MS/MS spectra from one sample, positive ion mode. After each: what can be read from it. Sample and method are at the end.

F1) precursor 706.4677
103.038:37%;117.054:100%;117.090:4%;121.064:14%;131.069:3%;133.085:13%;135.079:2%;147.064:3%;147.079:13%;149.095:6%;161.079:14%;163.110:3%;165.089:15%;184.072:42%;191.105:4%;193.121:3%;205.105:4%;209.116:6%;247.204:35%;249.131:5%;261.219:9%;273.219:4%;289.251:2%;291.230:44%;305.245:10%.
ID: Low-mass fragments fit 149.095 C10H13O+, 133.085 C6H13O3+, 121.064 C8H9O+, 117.054 C5H9O3+, 103.038 C4H7O3+. Elutes at 16.5 min.

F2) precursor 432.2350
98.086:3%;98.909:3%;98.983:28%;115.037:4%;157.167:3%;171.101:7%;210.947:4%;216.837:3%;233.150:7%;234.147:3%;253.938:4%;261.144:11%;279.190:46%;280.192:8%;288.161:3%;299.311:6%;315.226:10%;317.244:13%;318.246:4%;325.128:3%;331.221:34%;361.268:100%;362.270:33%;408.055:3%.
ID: Tentative composition C24H34NO6+. This scan alone may not settle the call. Some main peaks are unassigned, so the spectrum may be mixed. Elutes at 16.6 min.

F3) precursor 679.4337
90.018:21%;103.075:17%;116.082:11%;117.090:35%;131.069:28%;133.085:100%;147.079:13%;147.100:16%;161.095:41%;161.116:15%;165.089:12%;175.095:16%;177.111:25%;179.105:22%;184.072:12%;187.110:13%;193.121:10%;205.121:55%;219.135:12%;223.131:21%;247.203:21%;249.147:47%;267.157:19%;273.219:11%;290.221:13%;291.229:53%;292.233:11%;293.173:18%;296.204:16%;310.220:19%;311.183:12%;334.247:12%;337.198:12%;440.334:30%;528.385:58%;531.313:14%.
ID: Main product ions: 528.385 C29H54NO7+, 291.229 C19H31O2+, 205.121 C13H17O2+, 133.085 C6H13O3+. Tentative composition C33H63N2O12+. Confidence 0.56. Elutes at 16.7 min.

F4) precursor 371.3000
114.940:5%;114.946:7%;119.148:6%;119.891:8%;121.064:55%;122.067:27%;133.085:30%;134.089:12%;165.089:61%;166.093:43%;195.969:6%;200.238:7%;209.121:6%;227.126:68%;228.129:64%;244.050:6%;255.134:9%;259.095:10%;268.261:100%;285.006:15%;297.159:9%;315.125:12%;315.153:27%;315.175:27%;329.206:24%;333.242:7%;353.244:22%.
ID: Low-mass fragments fit 133.085 C6H13O3+, 121.064 C8H9O+. Often a marker: 133.085 (polyethylene glycol unit); isomers are possible. Elutes at 16.7 min.

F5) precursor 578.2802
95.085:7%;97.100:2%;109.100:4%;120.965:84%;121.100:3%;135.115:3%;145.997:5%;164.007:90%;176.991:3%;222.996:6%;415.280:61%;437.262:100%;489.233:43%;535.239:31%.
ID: Losses from the precursor: C2H8NO4P to 437.262. Peaks explained: 535.239 C26H41NaO8P+, 489.233 C25H39NaO6P+, 164.007 C2H8NNaO4P+. Tentative composition C28H46NNaO8P+. Elutes at 16.7 min.

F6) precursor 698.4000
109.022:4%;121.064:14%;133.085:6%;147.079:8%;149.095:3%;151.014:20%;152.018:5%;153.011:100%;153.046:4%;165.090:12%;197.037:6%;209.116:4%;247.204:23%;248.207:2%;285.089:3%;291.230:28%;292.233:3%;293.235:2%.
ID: Low-mass fragments fit 133.085 C6H13O3+, 121.064 C8H9O+. Elutes at 16.8 min.

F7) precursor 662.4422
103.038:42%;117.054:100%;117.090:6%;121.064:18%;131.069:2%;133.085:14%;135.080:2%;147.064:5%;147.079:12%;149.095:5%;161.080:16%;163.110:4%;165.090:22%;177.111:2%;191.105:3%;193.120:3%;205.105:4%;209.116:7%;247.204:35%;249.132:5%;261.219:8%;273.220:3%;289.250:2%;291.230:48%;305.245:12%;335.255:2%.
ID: [M+NH4]+ of C34H60O11; a weak lead is CCCCCCCCCc1ccc(OCCOCCOCCOCCOCCOCCOCCOCCOCC(=O)OC)cc1 or something close to it. Class: Phenol ethers. Confidence 0.52. Elutes at 16.8 min.
Possible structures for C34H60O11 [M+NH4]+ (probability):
CCCCCCCCCc1ccc(OCCOCCOCCOCCOCCOCCOCCOCCOCC(=O)OC)cc1 (0.41)
CCCCCCCCCc1ccc(OCCOCCOCCOCCOCCOCCOCCOCCOCCC(=O)O)cc1 (0.17)
something else (0.42)

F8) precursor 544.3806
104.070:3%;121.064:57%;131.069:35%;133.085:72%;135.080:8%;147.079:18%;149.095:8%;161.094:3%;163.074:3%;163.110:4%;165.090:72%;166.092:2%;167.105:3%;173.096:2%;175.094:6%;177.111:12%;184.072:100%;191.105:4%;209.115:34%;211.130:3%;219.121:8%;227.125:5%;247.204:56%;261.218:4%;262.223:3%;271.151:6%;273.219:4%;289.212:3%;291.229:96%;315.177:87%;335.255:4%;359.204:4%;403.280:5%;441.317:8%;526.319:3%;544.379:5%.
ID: Low-mass fragments fit 149.095 C10H13O+, 135.080 C9H11O+, 133.085 C6H13O3+, 131.069 C6H11O3+, 121.064 C8H9O+. Often a marker: 133.085 (polyethylene glycol unit); isomers are possible. Elutes at 16.9 min.

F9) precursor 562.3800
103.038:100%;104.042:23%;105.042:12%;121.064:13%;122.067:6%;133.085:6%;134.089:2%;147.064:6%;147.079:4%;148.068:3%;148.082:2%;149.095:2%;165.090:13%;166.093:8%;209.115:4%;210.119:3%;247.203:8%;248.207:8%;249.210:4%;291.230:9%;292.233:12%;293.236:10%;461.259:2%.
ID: Low-mass fragments fit 133.085 C6H13O3+, 121.064 C8H9O+, 103.038 C4H7O3+. Ranked ion formulas (unconfirmed): C31H52N3O6+ (score 0.12, explains 75%). Elutes at 16.9 min.

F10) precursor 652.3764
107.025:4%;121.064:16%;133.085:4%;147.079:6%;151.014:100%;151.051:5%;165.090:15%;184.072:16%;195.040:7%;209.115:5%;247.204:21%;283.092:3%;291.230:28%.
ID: Ranked ion formulas (unconfirmed): C31H59NO11P+ (score 0.68, explains 100%). If C31H59NO11P+: main product ions: 291.230 C19H31O2+, 247.204 C17H27O+, 184.072 C5H15NO4P+, 165.090 C10H13O2+, 151.014 C4H8O4P+, 121.064 C8H9O+. Elutes at 17.0 min.

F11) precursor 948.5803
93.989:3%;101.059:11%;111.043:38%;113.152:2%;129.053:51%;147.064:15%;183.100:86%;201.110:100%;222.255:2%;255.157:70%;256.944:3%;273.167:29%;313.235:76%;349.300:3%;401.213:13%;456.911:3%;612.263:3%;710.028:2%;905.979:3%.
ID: Low-mass fragments fit 129.053 C6H9O3+, 111.043 C6H7O2+, 101.059 C5H9O2+. Elutes at 17.1 min.

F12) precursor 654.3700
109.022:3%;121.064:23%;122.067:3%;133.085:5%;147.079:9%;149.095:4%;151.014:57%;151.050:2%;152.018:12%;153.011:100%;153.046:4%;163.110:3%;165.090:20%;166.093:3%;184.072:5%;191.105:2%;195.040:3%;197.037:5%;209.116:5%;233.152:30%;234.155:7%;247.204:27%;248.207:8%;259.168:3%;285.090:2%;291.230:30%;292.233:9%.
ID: Low-mass fragments fit 133.085 C6H13O3+, 121.064 C8H9O+. Elutes at 17.1 min.

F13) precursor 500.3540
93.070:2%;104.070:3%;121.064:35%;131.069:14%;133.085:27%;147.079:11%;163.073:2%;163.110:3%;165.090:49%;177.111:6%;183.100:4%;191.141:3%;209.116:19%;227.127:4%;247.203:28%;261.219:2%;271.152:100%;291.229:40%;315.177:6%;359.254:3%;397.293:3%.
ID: Assigned ions: 291.229 C19H31O2+, 271.152 C14H23O5+, 165.090 C10H13O2+. [M+NH4]+ of C27H46O7; a weak lead is CCCCCCCCCc1ccc(OCCOCCOCCOCCOCCC(=O)OC)cc1 or something close to it. Confidence 0.52. Elutes at 17.2 min.
Possible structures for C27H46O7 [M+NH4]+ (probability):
CCCCCCCCCc1ccc(OCCOCCOCCOCCOCCC(=O)OC)cc1 (0.41)
CCCCCCCCCc1ccc(OCCOCCOCCOCCOCCCC(=O)O)cc1 (0.04)
something else (0.55)

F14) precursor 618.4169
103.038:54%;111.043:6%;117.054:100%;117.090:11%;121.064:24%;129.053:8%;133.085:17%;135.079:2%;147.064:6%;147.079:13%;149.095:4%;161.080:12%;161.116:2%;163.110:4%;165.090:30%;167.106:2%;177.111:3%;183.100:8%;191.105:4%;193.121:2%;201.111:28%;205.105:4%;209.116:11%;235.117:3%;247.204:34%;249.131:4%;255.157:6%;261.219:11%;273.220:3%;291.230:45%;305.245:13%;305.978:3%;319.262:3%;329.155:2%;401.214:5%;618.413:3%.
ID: [M+NH4]+ of C32H56O10; a weak lead is CCCCCCCCCc1ccc(OCCOCCOCCOCCOCCOCCOCCOCC(=O)OC)cc1 or something close to it. Confidence 0.52. Elutes at 17.2 min.
Possible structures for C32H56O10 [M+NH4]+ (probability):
CCCCCCCCCc1ccc(OCCOCCOCCOCCOCCOCCOCCOCC(=O)OC)cc1 (0.35)
CCCCCCCCCc1ccc(OCCOCCOCCOCCOCCOCCOCCOCCC(=O)O)cc1 (0.23)
something else (0.42)

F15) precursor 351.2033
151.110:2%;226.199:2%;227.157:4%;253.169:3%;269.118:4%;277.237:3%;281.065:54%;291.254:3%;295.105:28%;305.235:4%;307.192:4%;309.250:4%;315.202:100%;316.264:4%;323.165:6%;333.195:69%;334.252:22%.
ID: Tentative composition C22H27N2O2+. Some main peaks are unassigned, so the spectrum may be mixed. Elutes at 17.2 min.

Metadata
Organism: Homo sapiens
Acquired on: LTQ Orbitrap Velos
Preparation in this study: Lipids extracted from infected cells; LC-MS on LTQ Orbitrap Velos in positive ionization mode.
Run details: strain: 2B4; time: 72 h post-infection; method: lipidomics, positive ionization, LTQ Orbitrap Velos; dose: MOI 5; treatment: icSARS-CoV delta ORF6 mutant infection; material: cells
Project: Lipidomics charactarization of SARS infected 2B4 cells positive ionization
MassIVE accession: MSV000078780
